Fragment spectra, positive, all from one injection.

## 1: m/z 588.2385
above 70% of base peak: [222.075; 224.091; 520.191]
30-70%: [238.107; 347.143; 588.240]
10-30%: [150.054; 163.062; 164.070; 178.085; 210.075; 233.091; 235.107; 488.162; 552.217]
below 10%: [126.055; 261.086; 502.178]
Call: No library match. No formula scored well. Losses from the precursor: 2 H2O to 552.217. Elutes at 175 s.

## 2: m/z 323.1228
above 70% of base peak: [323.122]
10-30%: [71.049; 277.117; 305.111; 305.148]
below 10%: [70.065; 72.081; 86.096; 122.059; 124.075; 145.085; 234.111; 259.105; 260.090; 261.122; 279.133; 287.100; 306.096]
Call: C15H19N2O6+; most likely C15H18N2O6 as [M+H]+. No structure assigned. Elutes at 181 s.
Assigned peaks: 70.065 C4H8N+; 71.049 C4H7O+; 72.081 C4H10N+; 86.096 C5H12N+; 122.059 C7H8NO+; 124.075 C7H10NO+; 145.085 C7H13O3+; 234.111 C13H16NO3+; 259.105 C11H17NO6+•; 260.090 C14H14NO4+; 261.122 C14H17N2O3+; 277.117 C14H17N2O4+; 279.133 C14H19N2O4+; 287.100 C15H15N2O4+; 305.111 C15H17N2O5+; 306.096 C15H16NO6+; 323.122 C15H19N2O6+ (precursor)

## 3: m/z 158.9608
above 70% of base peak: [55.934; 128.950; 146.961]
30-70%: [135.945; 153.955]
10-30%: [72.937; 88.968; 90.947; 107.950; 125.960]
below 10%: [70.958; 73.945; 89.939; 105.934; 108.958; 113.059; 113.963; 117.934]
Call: Reads as inorganic or metal-containing ion. Elutes at 185 s.

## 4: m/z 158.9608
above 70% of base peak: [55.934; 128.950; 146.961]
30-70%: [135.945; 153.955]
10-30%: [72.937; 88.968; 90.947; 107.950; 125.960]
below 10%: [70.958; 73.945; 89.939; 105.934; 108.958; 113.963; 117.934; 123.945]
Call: Reads as inorganic or metal-containing ion. Elutes at 180 s.

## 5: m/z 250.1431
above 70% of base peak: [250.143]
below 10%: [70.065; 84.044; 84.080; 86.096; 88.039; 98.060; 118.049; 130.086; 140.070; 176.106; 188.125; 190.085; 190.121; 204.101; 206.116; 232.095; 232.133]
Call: Ion formula probably C14H20NO3+. Elutes at 172 s.
Assigned peaks: 70.065 C4H8N+; 84.044 C4H6NO+; 84.080 C5H10N+; 86.096 C5H12N+; 88.039 C3H6NO2+; 98.060 C5H8NO+; 118.049 C4H8NO3+; 130.086 C6H12NO2+; 140.070 C7H10NO2+; 176.106 C11H14NO+; 190.085 C11H12NO2+; 190.121 C12H16NO+; 204.101 C12H14NO2+; 232.133 C14H18NO2+; 250.143 C14H20NO3+ (precursor)

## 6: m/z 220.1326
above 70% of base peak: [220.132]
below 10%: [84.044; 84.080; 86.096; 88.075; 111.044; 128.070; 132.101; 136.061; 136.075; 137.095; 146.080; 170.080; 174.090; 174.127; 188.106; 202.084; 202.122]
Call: The ion is C13H18NO2+. A better scan would help confirm this. Elutes at 179 s.
Assigned peaks: 84.044 C4H6NO+; 84.080 C5H10N+; 86.096 C5H12N+; 88.075 C4H10NO+; 111.044 C6H7O2+; 128.070 C6H10NO2+; 132.101 C6H14NO2+; 136.075 C8H10NO+; 137.095 C9H13O+; 174.090 C11H12NO+; 174.127 C12H16N+; 188.106 C12H14NO+; 202.122 C13H16NO+; 220.132 C13H18NO2+ (precursor)

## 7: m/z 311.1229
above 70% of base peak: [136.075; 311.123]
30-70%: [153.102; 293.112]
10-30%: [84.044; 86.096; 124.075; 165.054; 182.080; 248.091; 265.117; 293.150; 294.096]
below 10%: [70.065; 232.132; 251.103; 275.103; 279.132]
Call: C14H19N2O6+; most likely C14H18N2O6 as [M+H]+. No structure assigned. Elutes at 172 s.
Assigned peaks: 70.065 C4H8N+; 84.044 C4H6NO+; 86.096 C5H12N+; 124.075 C7H10NO+; 136.075 C8H10NO+; 153.102 C8H13N2O+; 165.054 C9H9O3+; 182.080 C9H12NO3+; 248.091 C13H14NO4+; 251.103 C12H15N2O4+; 265.117 C13H17N2O4+; 275.103 C14H15N2O4+; 293.112 C14H17N2O5+; 294.096 C14H16NO6+; 311.123 C14H19N2O6+ (precursor)

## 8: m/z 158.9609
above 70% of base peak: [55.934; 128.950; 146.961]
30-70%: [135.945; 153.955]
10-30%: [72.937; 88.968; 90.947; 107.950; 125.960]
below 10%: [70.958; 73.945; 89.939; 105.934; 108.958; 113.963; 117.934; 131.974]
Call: Reads as inorganic or metal-containing ion. Elutes at 174 s.

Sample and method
Source given for the study: environmental samples
Extract: PPL solid-phase extraction
Method: laboratory 16
Material: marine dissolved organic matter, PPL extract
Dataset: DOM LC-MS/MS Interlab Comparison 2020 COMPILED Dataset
